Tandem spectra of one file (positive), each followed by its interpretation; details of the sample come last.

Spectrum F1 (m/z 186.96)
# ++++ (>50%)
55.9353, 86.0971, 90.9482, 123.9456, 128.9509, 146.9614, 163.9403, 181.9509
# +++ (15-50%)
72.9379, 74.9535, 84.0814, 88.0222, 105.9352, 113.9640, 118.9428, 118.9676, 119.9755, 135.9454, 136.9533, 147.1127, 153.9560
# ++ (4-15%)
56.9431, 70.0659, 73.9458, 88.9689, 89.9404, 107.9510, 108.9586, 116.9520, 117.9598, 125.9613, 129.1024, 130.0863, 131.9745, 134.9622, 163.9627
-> Reads as inorganic or metal-containing ion. tR 0.9 min.

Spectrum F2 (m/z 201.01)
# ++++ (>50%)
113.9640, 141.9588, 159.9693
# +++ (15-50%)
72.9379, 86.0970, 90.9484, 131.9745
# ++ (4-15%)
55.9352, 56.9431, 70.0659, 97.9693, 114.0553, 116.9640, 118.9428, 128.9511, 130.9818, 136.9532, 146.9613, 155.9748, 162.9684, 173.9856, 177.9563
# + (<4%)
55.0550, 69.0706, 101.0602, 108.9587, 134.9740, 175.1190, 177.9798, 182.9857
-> Reads as inorganic or metal-containing ion. tR 1.0 min.

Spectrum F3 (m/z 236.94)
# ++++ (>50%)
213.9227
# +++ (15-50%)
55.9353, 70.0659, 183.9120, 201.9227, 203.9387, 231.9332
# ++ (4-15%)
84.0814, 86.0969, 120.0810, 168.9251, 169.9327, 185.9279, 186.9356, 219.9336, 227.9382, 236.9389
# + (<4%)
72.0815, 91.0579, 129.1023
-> Reads as inorganic or metal-containing ion. tR 0.9 min.

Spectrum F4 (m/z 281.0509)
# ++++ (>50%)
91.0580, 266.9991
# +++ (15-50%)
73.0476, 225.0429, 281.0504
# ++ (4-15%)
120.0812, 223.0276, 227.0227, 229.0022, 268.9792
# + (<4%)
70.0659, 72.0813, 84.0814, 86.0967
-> Reads as siloxane background ion. tR 0.9 min.

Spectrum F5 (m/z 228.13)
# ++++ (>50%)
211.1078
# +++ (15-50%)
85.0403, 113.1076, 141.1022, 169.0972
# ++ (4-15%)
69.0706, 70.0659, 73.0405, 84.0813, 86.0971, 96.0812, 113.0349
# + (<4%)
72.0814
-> No confident match or formula. tR 0.9 min.

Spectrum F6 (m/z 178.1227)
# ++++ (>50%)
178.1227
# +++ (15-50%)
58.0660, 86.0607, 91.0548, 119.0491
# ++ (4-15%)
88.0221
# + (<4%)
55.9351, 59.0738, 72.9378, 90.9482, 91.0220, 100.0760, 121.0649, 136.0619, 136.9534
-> No annotation. tR 0.9 min.

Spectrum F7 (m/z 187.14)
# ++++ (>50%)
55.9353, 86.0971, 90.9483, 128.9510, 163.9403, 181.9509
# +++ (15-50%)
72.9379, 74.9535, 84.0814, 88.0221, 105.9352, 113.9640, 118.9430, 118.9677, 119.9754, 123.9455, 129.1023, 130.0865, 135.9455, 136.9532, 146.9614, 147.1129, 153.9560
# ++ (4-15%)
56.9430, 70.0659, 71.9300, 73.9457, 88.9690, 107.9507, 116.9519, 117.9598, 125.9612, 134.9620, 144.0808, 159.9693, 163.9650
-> No confident match or formula. tR 0.9 min.

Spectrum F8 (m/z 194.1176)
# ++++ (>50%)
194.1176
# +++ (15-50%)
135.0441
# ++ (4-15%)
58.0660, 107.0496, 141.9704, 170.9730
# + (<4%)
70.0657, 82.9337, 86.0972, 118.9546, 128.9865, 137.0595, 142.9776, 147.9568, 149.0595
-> Not annotated. tR 0.9 min.

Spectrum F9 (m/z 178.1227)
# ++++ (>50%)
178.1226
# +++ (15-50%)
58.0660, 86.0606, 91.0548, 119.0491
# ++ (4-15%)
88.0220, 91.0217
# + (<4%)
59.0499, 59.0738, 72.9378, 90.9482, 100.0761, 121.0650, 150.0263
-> No confident match or formula. tR 0.9 min.

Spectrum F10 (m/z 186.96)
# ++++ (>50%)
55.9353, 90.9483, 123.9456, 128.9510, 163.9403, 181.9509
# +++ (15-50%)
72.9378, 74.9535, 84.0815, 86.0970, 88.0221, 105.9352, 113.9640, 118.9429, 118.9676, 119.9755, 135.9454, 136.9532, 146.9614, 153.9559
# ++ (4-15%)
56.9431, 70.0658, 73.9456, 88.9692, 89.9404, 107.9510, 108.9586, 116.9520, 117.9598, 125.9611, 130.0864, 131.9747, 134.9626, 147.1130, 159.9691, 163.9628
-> Reads as inorganic or metal-containing ion. tR 1.0 min.

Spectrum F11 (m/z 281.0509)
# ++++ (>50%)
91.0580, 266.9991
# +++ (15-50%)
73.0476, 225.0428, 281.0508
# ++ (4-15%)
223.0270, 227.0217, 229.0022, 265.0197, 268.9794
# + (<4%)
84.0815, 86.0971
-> Reads as siloxane background ion. tR 0.9 min.

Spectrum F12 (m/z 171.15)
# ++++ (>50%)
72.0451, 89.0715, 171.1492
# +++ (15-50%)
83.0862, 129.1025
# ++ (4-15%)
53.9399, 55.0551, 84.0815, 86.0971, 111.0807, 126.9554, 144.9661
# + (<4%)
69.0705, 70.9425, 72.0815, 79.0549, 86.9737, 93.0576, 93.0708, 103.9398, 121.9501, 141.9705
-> Unassigned. tR 0.9 min.

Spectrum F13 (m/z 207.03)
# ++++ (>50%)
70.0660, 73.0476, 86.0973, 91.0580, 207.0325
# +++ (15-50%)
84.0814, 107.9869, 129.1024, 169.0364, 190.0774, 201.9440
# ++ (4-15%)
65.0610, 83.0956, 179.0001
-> No annotation. tR 1.0 min.

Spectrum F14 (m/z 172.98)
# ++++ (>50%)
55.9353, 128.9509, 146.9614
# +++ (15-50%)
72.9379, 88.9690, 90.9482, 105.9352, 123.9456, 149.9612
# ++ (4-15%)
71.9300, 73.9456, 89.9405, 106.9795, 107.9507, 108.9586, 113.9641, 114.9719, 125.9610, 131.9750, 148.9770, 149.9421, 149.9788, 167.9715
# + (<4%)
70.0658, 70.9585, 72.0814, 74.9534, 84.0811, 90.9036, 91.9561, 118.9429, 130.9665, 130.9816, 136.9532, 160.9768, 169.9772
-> Reads as inorganic or metal-containing ion. tR 0.9 min.

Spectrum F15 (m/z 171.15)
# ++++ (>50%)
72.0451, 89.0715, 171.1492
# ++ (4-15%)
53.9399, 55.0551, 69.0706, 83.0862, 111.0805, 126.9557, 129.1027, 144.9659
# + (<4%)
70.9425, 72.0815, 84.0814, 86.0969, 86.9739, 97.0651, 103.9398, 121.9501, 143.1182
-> Unknown. tR 0.9 min.

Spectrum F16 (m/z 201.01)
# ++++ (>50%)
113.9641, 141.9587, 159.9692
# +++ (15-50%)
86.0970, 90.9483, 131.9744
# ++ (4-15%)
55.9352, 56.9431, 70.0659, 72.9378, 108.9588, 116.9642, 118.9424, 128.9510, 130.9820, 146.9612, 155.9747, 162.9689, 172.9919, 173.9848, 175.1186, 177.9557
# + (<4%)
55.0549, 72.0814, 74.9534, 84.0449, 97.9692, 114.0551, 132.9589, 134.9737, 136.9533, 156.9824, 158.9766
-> Reads as inorganic or metal-containing ion. tR 0.9 min.

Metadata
MS platform: Q Exactive Plus
Preparation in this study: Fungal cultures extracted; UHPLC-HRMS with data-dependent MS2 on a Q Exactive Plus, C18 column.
Run type: medium control
Method: UHPLC-HRMS ddMS2 C18 Q Exactive Plus
Project: environmental fungi dataset 01
